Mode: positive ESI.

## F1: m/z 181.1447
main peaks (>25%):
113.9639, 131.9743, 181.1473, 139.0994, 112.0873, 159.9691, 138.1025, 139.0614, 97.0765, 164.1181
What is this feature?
Tentative composition C9H17N4+. The call may need more than this one scan. Some main peaks are unassigned, so the spectrum may be mixed. Elutes at 460 s.

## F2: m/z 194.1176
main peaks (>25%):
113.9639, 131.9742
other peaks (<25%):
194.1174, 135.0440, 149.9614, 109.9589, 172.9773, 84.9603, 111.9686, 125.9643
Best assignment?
Tentative composition C11H16NO2+. Some main peaks are unassigned, so the spectrum may be mixed. Elutes at 472 s.

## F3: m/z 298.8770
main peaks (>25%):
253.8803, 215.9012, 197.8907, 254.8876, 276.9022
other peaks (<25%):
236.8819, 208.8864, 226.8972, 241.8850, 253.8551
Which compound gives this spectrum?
Likely inorganic or metal-containing ion. Elutes at 479 s.

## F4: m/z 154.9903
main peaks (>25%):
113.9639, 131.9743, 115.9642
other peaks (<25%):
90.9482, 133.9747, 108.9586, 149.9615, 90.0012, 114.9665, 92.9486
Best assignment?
Likely inorganic or metal-containing ion. Elutes at 469 s.

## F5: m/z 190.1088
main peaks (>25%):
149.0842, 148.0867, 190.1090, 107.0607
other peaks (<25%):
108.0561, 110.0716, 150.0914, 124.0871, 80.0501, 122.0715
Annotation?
The ion is C9H12N5+. A better scan would help confirm this. Elutes at 463 s.

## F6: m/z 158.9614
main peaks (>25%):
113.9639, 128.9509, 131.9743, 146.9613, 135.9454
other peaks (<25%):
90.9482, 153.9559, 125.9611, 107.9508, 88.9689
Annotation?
Likely inorganic or metal-containing ion. Elutes at 480 s.

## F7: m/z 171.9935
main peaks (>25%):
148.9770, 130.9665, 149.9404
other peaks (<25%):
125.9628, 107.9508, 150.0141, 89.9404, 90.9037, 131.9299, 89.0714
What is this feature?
Likely inorganic or metal-containing ion. Elutes at 478 s.

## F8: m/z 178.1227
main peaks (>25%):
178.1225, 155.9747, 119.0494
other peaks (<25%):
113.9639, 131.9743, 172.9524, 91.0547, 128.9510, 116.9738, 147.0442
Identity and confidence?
Tentative composition C11H16NO+. Elutes at 477 s.

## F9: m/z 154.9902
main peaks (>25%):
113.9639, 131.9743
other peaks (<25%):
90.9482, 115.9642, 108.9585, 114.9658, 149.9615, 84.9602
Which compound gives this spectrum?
Likely inorganic or metal-containing ion. Elutes at 480 s.

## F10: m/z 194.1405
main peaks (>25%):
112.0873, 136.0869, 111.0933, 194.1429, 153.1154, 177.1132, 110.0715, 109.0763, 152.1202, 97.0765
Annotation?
Mass differences fit NH3 to 177.1132. Low-mass fragments fit 136.0869 C7H10N3+, 112.0873 C5H10N3+, 110.0715 C5H8N3+, 109.0763 C6H9N2+, 97.0765 C5H9N2+. Commonly read as 110.0715 (histidine immonium), though other structures fit. Elutes at 462 s.

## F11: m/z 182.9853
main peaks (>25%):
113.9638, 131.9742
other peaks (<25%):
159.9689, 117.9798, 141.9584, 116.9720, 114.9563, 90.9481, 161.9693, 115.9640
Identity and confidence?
Likely inorganic or metal-containing ion. Elutes at 470 s.

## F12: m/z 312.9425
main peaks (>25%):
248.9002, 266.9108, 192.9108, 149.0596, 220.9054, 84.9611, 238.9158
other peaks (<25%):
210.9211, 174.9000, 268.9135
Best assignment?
Likely inorganic or metal-containing ion. Elutes at 480 s.

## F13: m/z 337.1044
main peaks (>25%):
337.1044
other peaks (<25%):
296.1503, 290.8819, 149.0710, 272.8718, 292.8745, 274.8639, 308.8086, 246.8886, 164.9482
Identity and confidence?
The ion is C18H18NaO5+. Another ion of the same compound would help confirm this. Elutes at 475 s.

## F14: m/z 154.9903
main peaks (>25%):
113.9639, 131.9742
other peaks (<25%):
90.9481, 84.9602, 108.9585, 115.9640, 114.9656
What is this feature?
Likely inorganic or metal-containing ion. Elutes at 475 s.

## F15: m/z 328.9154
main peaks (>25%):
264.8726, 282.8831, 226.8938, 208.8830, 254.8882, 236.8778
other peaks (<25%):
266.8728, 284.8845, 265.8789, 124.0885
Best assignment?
Likely inorganic or metal-containing ion. Elutes at 480 s.

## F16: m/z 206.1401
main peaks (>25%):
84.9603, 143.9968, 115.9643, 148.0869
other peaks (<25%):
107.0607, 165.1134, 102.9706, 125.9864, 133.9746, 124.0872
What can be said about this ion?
Tentative composition C10H16N5+. A better scan would help confirm this. Some main peaks are unassigned, so the spectrum may be mixed. Elutes at 476 s.

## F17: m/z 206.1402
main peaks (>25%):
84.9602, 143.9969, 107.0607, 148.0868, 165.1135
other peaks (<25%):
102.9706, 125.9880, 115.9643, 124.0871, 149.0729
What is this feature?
Tentative composition C10H16N5+. The call may need more than this one scan. Some main peaks are unassigned, so the spectrum may be mixed. Elutes at 482 s.

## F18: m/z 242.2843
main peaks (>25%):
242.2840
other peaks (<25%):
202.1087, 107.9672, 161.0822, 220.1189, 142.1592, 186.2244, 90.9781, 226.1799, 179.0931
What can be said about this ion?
Tentative composition C16H36N+. Elutes at 463 s.

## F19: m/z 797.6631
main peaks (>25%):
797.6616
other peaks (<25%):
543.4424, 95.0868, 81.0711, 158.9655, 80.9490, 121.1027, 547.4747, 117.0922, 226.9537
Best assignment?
Tentative composition C49H90NaO6+. Elutes at 464 s.

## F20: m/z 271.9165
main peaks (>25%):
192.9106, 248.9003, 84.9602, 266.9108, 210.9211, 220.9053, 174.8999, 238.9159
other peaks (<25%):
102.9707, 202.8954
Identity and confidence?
Likely inorganic or metal-containing ion. Elutes at 480 s.

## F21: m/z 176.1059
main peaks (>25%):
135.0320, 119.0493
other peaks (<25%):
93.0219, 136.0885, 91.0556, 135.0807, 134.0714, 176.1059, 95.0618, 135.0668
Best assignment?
C11H14NO+; most likely C11H13NO as [M+H]+. No structure assigned. Elutes at 465 s.

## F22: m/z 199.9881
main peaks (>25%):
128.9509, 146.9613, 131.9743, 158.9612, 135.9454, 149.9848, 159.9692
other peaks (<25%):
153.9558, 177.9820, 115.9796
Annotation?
Likely inorganic or metal-containing ion. Elutes at 476 s.

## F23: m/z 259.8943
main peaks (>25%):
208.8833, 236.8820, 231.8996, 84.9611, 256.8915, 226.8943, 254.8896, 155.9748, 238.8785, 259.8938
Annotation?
Likely inorganic or metal-containing ion. Elutes at 471 s.

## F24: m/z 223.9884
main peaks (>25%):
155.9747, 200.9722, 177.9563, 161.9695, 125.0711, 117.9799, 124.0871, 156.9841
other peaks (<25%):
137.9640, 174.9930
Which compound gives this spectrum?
Likely inorganic or metal-containing ion. Elutes at 468 s.

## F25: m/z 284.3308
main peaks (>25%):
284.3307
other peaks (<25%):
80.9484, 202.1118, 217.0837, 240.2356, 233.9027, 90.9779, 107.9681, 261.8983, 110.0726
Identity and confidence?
The ion is C19H42N+. A better scan would help confirm this. Elutes at 461 s.

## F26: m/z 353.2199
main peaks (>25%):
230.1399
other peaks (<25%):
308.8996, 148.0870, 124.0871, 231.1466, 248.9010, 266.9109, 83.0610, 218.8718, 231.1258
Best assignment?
Probably not a sample metabolite as such: magnesium adduct ion, MgC13H35N3O4S+. Elutes at 476 s.

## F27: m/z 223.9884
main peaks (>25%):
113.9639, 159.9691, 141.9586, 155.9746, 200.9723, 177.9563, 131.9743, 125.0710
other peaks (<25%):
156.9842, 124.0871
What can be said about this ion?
Likely inorganic or metal-containing ion. Elutes at 479 s.

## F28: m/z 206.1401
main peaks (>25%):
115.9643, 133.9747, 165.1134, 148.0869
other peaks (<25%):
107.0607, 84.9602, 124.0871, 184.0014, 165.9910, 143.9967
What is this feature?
Tentative composition C10H16N5+. A better scan would help confirm this. Some main peaks are unassigned, so the spectrum may be mixed. Elutes at 469 s.

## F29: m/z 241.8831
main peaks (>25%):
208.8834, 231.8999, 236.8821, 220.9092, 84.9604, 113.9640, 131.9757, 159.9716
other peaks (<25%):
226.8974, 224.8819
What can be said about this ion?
Likely inorganic or metal-containing ion. Elutes at 479 s.

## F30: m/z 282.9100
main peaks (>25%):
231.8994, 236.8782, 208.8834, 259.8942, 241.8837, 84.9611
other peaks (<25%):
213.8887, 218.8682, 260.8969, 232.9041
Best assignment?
Likely inorganic or metal-containing ion. Elutes at 476 s.

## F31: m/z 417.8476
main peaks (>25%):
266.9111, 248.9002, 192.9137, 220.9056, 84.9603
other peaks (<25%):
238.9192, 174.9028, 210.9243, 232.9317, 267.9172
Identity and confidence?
Likely inorganic or metal-containing ion. Elutes at 481 s.

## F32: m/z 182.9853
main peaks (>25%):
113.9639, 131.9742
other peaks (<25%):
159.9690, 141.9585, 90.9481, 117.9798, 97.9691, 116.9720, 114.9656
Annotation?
Likely inorganic or metal-containing ion. Elutes at 476 s.

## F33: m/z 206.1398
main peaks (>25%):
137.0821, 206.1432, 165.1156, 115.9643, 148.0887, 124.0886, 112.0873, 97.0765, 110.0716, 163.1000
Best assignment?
Low-mass fragments fit 137.0821 C6H9N4+, 110.0716 C5H8N3+, 97.0765 C5H9N2+. Commonly read as 110.0716 (histidine immonium), though other structures fit. Elutes at 461 s.

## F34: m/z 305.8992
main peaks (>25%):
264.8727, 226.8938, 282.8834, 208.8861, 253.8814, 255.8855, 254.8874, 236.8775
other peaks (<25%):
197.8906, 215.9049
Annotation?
Likely inorganic or metal-containing ion. Elutes at 479 s.

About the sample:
Species named by the depositors: Bike
Acquired on: Q Exactive
Study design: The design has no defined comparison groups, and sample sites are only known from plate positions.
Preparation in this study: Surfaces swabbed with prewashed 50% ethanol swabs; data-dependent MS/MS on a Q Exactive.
Extract: 50% ethanol swab
Setting: bike and helmet surfaces
Material: swab of bike, helmet or lock surface
Title: Wide MS Course Human Habitat Group 1
Accession: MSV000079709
